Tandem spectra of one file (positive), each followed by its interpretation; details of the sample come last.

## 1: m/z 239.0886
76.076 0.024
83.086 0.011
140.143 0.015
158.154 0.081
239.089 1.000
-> Ion formula C10H16NaO5+; adduct and structure open. This ion alone may not settle the call. RT 2.4 min.

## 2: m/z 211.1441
83.086 0.099 "C6H11+"
86.097 0.415 "C5H12N+"
98.060 0.142 "C5H8NO+"
106.066 0.173 "C7H8N+"
112.113 0.065 "C7H14N+ (C4H5NO2 lost)"
114.093 0.046 "C6H12NO+ (C5H7NO lost)"
123.092 0.343 "C7H11N2+ (C4H8O2 lost)"
124.077 0.061 "C7H10NO+ (C4H9NO lost)"
124.095 0.060
128.143 0.081 "C8H18N+ (C3HNO2 lost)"
129.140 0.079 "C7H17N2+ (C4H2O2 lost)"
130.065 0.776 "C9H8N+ (C2H11NO2 lost)"
131.070 0.042
149.071 0.255 "C8H9N2O+ (C3H10O lost)"
150.075 0.062
183.150 0.099 "C10H19N2O+ (CO lost)"
200.921 0.035
211.144 1.000 "precursor"
-> Likely formula C11H18N2O2 ([M+H]+, ion C11H19N2O2+). (p = 0.78). RT 2.3 min.

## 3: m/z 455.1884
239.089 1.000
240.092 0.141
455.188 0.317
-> Best ion formula, uncertain: C20H32NaO10+. This ion alone may not settle the call. (p = 0.86). RT 2.3 min.

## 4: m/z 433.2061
83.050 0.078 "C5H7O+"
111.044 0.152 "C6H7O2+"
127.075 0.055 "C7H11O2+"
129.055 0.044 "C6H9O3+"
155.070 1.000
156.073 0.104
173.081 0.215 "C8H13O4+"
182.190 0.056
217.107 0.147 "C10H17O5+"
389.180 0.077 "C18H29O9+ (C2H4O lost)"
433.207 0.292 "precursor"
-> [M+H]+ of C20H32O10; best candidate, uncertain: 1,4,7,14,17,20-hexaoxacyclohexacosane-8,13,21,26-tetrone, O=C1CCCCC(=O)OCCOCCOC(=O)CCCCC(=O)OCCOCCO1. (p = 0.67). RT 2.5 min.
Structure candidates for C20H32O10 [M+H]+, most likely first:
- 1,4,7,14,17,20-hexaoxacyclohexacosane-8,13,21,26-tetrone, O=C1CCCCC(=O)OCCOCCOC(=O)CCCCC(=O)OCCOCCO1, p=0.67
- none of these, p=0.33

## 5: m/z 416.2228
81.070 0.091 "C6H9+"
84.081 0.078 "C5H10N+"
87.045 0.079 "C4H7O2+"
89.060 0.313 "C4H9O2+"
99.044 0.163 "C5H7O2+"
102.093 0.098 "C5H12NO+"
115.040 0.068 "C5H7O3+"
123.117 0.369 "C9H15+"
133.086 0.196
145.049 0.107 "C6H9O4+"
155.070 0.113
159.065 0.248 "C7H11O4+"
173.081 0.112 "C8H13O4+"
202.107 0.492 "C9H16NO4+"
216.123 1.000 "C10H18NO4+"
217.109 0.058 "C10H17O5+"
217.129 0.125
416.228 0.552 "precursor"
-> Likely formula C20H33NO8 ([M+H]+, ion C20H34NO8+). This scan alone may not settle the call. (p = 0.82). RT 2.3 min.

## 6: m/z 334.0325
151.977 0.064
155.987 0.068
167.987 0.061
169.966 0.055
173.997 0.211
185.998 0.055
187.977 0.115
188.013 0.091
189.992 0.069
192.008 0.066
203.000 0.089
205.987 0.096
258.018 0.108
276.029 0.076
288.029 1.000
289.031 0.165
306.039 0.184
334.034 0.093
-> Likely iron adduct ion: FeC11H18O8+. (p = 0.80). RT 2.4 min.

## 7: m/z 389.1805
83.050 0.083 "C5H7O+"
89.061 0.096 "C4H9O2+"
103.076 0.122 "C5H11O2+"
111.044 0.160 "C6H7O2+"
127.075 0.046 "C7H11O2+"
129.055 0.058 "C6H9O3+"
133.088 0.076
147.104 0.044 "C7H15O3+"
149.023 0.664 "C8H5O3+"
155.070 1.000
156.076 0.087
167.036 0.061
173.081 0.314 "C8H13O4+"
217.107 0.179 "C10H17O5+"
341.218 0.053
345.154 0.059 "C16H25O8+ (C2H4O lost)"
389.181 0.387 "precursor"
-> [M+H]+ of C18H28O9; best candidate, uncertain: 1,4,7,14,17-pentaoxacyclotricosane-8,13,18,23-tetrone, O=C1CCCCC(=O)OCCOC(=O)CCCCC(=O)OCCOCCO1. (p = 0.64). RT 2.2 min.
Structure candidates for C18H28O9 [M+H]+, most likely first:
- 1,4,7,14,17-pentaoxacyclotricosane-8,13,18,23-tetrone, O=C1CCCCC(=O)OCCOC(=O)CCCCC(=O)OCCOCCO1, p=0.64
- none of these, p=0.36

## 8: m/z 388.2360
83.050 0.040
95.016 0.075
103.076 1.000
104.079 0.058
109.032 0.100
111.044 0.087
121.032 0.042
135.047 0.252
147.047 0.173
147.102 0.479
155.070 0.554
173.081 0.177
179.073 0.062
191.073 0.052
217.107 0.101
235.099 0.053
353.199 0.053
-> No confident match or formula. RT 2.6 min.

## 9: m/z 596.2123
99.044 1.000 "C5H7O2+"
105.001 0.256 "C3H5O2S+"
111.044 0.182 "C6H7O2+"
130.032 0.924 "C5H8NOS+"
144.011 0.156 "C5H6NO2S+"
155.070 0.247
158.027 0.205 "C6H8NO2S+"
173.081 0.958 "C8H13O4+"
217.107 0.409
219.068 0.213 "C9H15O4S+"
233.059 0.179
276.193 0.191 "C12H26N3O4+"
322.095 0.341
346.131 0.268
364.142 0.578
467.169 0.873 "C18H31N2O10S+"
468.172 0.254
521.180 0.301 "C21H33N2O11S+ (C2H5NO2 lost)"
-> Likely formula C23H37N3O13S ([M+H]+, ion C23H38N3O13S+). Likely class: Carboxylic acids and derivatives. (p = 0.83). RT 2.4 min.
Structure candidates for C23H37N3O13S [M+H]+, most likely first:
- NC(CCC(=O)NC(CSCCC(=O)OCCOCCOC(=O)CCCCC(=O)O)C(=O)NCC(=O)O)C(=O)O (in silico), p=0.10
- none of these, p=0.90

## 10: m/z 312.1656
87.045 0.192 "C4H7O2+"
89.060 0.766 "C4H9O2+"
103.076 0.606 "C5H11O2+"
117.055 0.194 "C5H9O3+"
123.092 1.000
133.086 0.685
147.102 0.150 "C7H15O3+"
149.071 0.211
165.103 0.070
165.114 0.098 "C7H17O4+"
175.060 0.063
177.112 0.102 "C8H17O4+"
193.097 0.201
239.149 0.826 "C10H23O6+ (C2H3NO2 lost)"
240.152 0.112
266.168 0.055
267.144 0.194 "C11H23O7+ (CH3NO lost)"
297.191 0.106
-> Best ion formula, uncertain: C12H26NO8+. This ion alone may not settle the call. (p = 0.58). RT 2.3 min.

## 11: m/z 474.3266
87.045 0.060 "C4H7O2+"
89.060 0.799 "C4H9O2+"
103.076 1.000 "C5H11O2+"
104.079 0.065
133.086 0.759
134.089 0.049
147.101 0.455 "C7H15O3+"
148.105 0.044
177.112 0.267 "C8H17O4+"
429.269 0.267 "C19H41O10+ (C2H7N lost)"
430.273 0.080
474.327 0.376 "precursor"
-> Likely formula C21H44O10 ([M+NH4]+, ion C21H48NO10+). Likely class: Organooxygen compounds. This scan alone may not settle the call. (p = 0.91). RT 2.5 min.

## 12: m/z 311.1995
83.086 0.228 "C6H11+"
87.045 0.166 "C4H7O2+"
89.060 0.117
101.060 0.064 "C5H9O2+"
103.076 0.269 "C5H11O2+"
120.081 0.064 "C8H10N+"
133.086 0.060
147.102 0.049 "C7H15O3+"
149.071 0.053 "C8H9N2O+"
149.107 0.103 "C9H13N2+"
167.082 0.047 "C8H11N2O2+"
175.086 0.078
193.097 0.207 "C10H13N2O2+"
210.087 0.049
211.108 1.000 "C10H15N2O3+"
212.111 0.126
236.080 0.086
-> Likely formula C16H26N2O4 ([M+H]+, ion C16H27N2O4+). Likely class: Benzene and substituted derivatives. This scan alone may not settle the call. (p = 0.89). RT 2.5 min.

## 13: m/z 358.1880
103.076 0.049 "C5H11O2+"
122.084 0.137
123.092 0.152 "C7H11N2+"
149.071 0.313 "C8H9N2O+"
149.107 0.121 "C9H13N2+"
166.097 0.205 "C8H12N3O+"
167.118 1.000 "C9H15N2O+"
168.121 0.111
175.087 0.077 "C10H11N2O+"
193.097 0.159 "C10H13N2O2+"
315.181 0.055 "C17H23N4O2+ (HNCO lost)"
358.187 0.062 "precursor"
-> Likely formula C18H23N5O3 ([M+H]+, ion C18H24N5O3+). (p = 0.86). RT 2.5 min.

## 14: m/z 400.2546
87.045 0.342 "C4H7O2+"
89.060 1.000 "C4H9O2+"
101.060 0.437 "C5H9O2+"
103.041 0.255 "C4H7O3+"
103.076 0.806 "C5H11O2+"
113.061 0.140 "C6H9O2+"
117.056 0.188 "C5H9O3+"
123.093 0.255
133.086 0.851
145.087 0.088 "C7H13O3+"
147.102 0.313 "C7H15O3+"
149.071 0.347
177.114 0.196 "C8H17O4+"
193.100 0.287 "C15H13+"
211.148 0.184 "C16H19+"
327.204 0.153 "C14H31O8+ (C3H7NO lost)"
341.222 0.095
355.200 0.162 "C15H31O9+ (C2H7N lost)"
-> Likely formula C17H34O9 ([M+NH4]+, ion C17H38NO9+). This scan alone may not settle the call. (p = 0.76). RT 2.3 min.

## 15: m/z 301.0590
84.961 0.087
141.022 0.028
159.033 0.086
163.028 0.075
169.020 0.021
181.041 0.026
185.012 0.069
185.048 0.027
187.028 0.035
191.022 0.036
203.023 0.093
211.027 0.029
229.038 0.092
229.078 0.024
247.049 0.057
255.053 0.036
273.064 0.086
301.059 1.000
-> Reads as metal adduct ion. (p = 0.79). RT 2.6 min.

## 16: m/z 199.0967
83.086 0.059 "C6H11+"
84.089 0.075
89.060 0.132 "C4H9O2+"
111.044 1.000 "C6H7O2+ (C4H8O2 lost)"
112.048 0.071
114.128 0.087
115.131 0.246
116.135 0.119
155.070 0.197
-> Best ion formula, uncertain: C10H15O4+. (p = 0.69). RT 2.5 min.

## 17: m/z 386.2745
87.044 0.057 "C4H7O2+"
89.060 0.720 "C4H9O2+"
103.039 0.089 "C4H7O3+"
103.076 1.000 "C5H11O2+"
104.079 0.064
133.086 0.692
134.089 0.047
147.101 0.565 "C7H15O3+"
148.104 0.046
177.112 0.234 "C8H17O4+"
253.165 0.045 "C11H25O6+"
297.190 0.044 "C13H29O7+ (C4H11NO lost)"
341.217 0.810 "C15H33O8+ (C2H7N lost)"
342.220 0.149
386.275 0.472 "precursor"
-> Best ion formula, uncertain: C17H40NO8+. (p = 0.59). RT 2.3 min.

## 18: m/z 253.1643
89.060 0.754 "C4H9O2+"
103.076 1.000 "C5H11O2+"
104.079 0.048
106.065 0.043
123.092 0.069
133.086 0.331
147.102 0.149 "C7H15O3+"
149.071 0.183
177.112 0.043 "C8H17O4+ (C3H8O2 lost)"
219.113 0.053
253.165 0.082 "precursor"
-> Tentatively 2,5,8,11,14-Pentaoxahexadecan-16-ol, COCCOCCOCCOCCOCCO or a related isomer (C11H24O6, [M+H]+). (p = 0.63). RT 2.3 min.
Structure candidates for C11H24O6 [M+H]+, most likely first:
- 2,5,8,11,14-Pentaoxahexadecan-16-ol, COCCOCCOCCOCCOCCO, p=0.23
- none of these, p=0.77

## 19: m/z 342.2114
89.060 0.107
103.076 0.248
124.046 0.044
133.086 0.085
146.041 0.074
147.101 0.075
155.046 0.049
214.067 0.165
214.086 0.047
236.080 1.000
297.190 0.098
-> Best ion formula, uncertain: C14H32NO8+. This scan alone may not settle the call. Some main peaks are unassigned, so the spectrum may be mixed. RT 2.5 min.

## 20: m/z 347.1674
88.076 0.008
213.110 0.013 "C9H18NaO4+"
238.077 0.007
240.075 0.005
301.161 0.016 "C13H26NaO6+ (CH2O2 lost)"
347.167 1.000 "precursor"
-> Likely formula C14H28O8 ([M+Na]+, ion C14H28NaO8+). This ion alone may not settle the call. (p = 0.73). RT 2.5 min.

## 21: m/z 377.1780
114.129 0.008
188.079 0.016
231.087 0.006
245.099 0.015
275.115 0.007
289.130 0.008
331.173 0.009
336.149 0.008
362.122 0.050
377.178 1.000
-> Ion formula C15H30NaO9+; adduct and structure open. This ion alone may not settle the call. RT 2.3 min.

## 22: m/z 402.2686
89.060 0.797 "C4H9O2+"
103.076 1.000 "C5H11O2+ (piece *CCOCCOC)"
104.079 0.059
123.092 0.103
133.086 0.574
134.089 0.045
147.101 0.367 "C7H15O3+ (piece *CCOCCOCCOC)"
149.071 0.129
177.112 0.170 "C8H17O4+"
182.190 0.090 "C12H24N+"
193.097 0.048
385.243 0.197 "C17H37O9+ (NH3 lost)"
386.246 0.050
-> [M+NH4]+ of C17H36O9, probably COCCOCCOCCOCCOCCOCCOCCOCCO. (p = 0.77). RT 2.5 min.
Structure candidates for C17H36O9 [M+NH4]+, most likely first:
- COCCOCCOCCOCCOCCOCCOCCOCCO, p=0.77
- none of these, p=0.23

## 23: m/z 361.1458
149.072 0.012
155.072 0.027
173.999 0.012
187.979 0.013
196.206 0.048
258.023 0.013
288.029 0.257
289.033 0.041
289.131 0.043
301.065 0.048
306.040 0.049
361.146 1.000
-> Best ion formula, uncertain: C14H26NaO9+. This scan alone may not settle the call. RT 2.6 min.

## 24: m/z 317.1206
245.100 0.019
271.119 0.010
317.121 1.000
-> Likely formula C12H22O8 ([M+Na]+, ion C12H22NaO8+). This scan alone may not settle the call. (p = 0.73). RT 2.3 min.
Structure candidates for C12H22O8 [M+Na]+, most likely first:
- O=C(O)CCOCCOCCOCCOCCC(=O)O, p=0.30
- C=CC(=O)OCC(O)COCC(O)COCC(O)CO, p=0.05
- none of these, p=0.65

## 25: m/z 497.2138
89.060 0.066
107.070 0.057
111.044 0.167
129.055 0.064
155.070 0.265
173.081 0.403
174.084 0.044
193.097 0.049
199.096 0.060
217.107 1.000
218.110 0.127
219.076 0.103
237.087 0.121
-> Likely magnesium adduct ion: MgC17H37N4O9S+. This scan alone may not settle the call. (p = 0.71). RT 2.4 min.

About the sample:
Source: Homo sapiens
Mass spectrometer: Q Exactive
Preparation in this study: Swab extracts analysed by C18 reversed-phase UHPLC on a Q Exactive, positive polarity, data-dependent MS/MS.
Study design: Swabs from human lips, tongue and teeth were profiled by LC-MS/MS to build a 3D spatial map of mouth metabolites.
Method: C18 RP-UHPLC, Q Exactive, positive mode
Material: mouth swab
Title: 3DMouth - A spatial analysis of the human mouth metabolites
Tags: Human, Swab, Mouth, Teeth
